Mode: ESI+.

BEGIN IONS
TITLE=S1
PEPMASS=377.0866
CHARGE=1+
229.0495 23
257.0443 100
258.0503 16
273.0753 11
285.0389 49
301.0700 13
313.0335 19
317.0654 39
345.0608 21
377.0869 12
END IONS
Likely formula C18H16O9 ([M+H]+, ion C18H17O9+). Retention time: 224 s.
Fragment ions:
  377.0869 C18H17O9+ (precursor)
  345.0608 C17H13O8+ (CH4O lost)
  317.0654 C16H13O7+ (C2H4O2 lost)
  313.0335 C16H9O7+ (C2H8O2 lost)
  301.0700 C16H13O6+ (C2H4O3 lost)
  285.0389 C15H9O6+ (C3H8O3 lost)
  273.0753 C15H13O5+
  257.0443 C14H9O5+
  229.0495 C13H9O4+

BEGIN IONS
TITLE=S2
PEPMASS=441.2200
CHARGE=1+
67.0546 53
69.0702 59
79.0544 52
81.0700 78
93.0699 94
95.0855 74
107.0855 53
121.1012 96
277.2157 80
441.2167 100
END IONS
Small ions: 121.1012 C9H13+, 107.0855 C8H11+, 95.0855 C7H11+, 93.0699 C7H9+, 81.0700 C6H9+, 79.0544 C6H7+, 69.0702 C5H9+, 67.0546 C5H7+. No confident formula. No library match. Retention time: 225 s.

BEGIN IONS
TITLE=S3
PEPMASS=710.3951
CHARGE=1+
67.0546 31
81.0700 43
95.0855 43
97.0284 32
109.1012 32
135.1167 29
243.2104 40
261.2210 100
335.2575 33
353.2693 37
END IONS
Candidate ion formulas, none certain: C33H60NO15+ (100% of fragment height). Top candidate: [M+NH4]+ of C33H56O15. Under C33H60NO15+: assigned ions: 353.2693 C21H37O4+, 335.2575 C21H35O3+, 261.2210 C18H29O+, 243.2104 C18H27+, 135.1167 C10H15+, 109.1012 C8H13+, 97.0284 C5H5O2+, 95.0855 C7H11+, 81.0700 C6H9+, 67.0546 C5H7+. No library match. Retention time: 227 s.

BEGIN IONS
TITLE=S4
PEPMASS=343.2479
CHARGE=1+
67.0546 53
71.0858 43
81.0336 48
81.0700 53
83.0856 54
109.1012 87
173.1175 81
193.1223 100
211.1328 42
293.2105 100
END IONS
Composition C19H35O5+; not identified further. Retention time: 227 s.
Fragment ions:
  293.2105 C18H29O3+ (CH6O2 lost)
  211.1328 C12H19O3+
  173.1175 C9H17O3+
  109.1012 C8H13+
  83.0856 C6H11+
  81.0700 C6H9+
  81.0336 C5H5O+
  71.0858 C5H11+
  67.0546 C5H7+

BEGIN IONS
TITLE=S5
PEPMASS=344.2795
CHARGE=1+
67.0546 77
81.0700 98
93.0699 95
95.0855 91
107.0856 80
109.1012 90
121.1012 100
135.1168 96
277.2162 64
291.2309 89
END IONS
Likely formula C19H34O4 ([M+NH4]+, ion C19H38NO4+). Retention time: 231 s.
Fragment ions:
  291.2309 C19H31O2+ (2 H2O + NH3 lost)
  277.2162 C18H29O2+ (CH9NO2 lost)
  135.1168 C10H15+
  121.1012 C9H13+
  109.1012 C8H13+
  107.0856 C8H11+
  95.0855 C7H11+
  93.0699 C7H9+
  81.0700 C6H9+
  67.0546 C5H7+

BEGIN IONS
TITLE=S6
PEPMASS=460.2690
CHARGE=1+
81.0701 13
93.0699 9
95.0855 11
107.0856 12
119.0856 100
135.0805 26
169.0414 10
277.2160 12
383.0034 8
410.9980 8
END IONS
Best ion formula, uncertain: C26H38NO6+. This scan alone may not settle the call. Retention time: 233 s.
Fragment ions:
  277.2160 C18H29O2+
  135.0805 C9H11O+
  119.0856 C9H11+
  107.0856 C8H11+
  95.0855 C7H11+
  93.0699 C7H9+
  81.0701 C6H9+

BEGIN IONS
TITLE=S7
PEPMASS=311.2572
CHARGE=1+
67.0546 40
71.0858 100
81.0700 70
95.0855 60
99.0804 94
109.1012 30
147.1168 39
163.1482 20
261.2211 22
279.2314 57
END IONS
Tentatively the lipid FA 18:2;O methyl ester (C19H34O3, [M+H]+). Retention time: 233 s.
Fragment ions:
  279.2314 C18H31O2+ (CH4O lost)
  261.2211 C18H29O+ (CH6O2 lost)
  163.1482 C12H19+
  147.1168 C11H15+
  109.1012 C8H13+
  99.0804 C6H11O+
  95.0855 C7H11+
  81.0700 C6H9+
  71.0858 C5H11+
  67.0546 C5H7+

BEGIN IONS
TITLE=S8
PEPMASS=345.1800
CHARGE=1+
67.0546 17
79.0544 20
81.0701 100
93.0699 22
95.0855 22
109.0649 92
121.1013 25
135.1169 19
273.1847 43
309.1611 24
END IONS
Best ion formula, uncertain: C19H25N2O4+. The call may need more than this one scan. Retention time: 234 s.
Fragment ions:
  309.1611 C19H21N2O2+ (2 H2O lost)
  273.1847 C18H25O2+ (CN2O2 lost)
  135.1169 C10H15+
  121.1013 C9H13+
  109.0649 C7H9O+
  95.0855 C7H11+
  93.0699 C7H9+
  81.0701 C6H9+
  79.0544 C6H7+
  67.0546 C5H7+

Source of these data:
Source given for the study: environmental samples
Instrument: Q Exactive
Preparation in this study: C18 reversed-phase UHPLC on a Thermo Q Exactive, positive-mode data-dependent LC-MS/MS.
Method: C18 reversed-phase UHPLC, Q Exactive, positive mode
Data set: EMP 500 Metabolomics
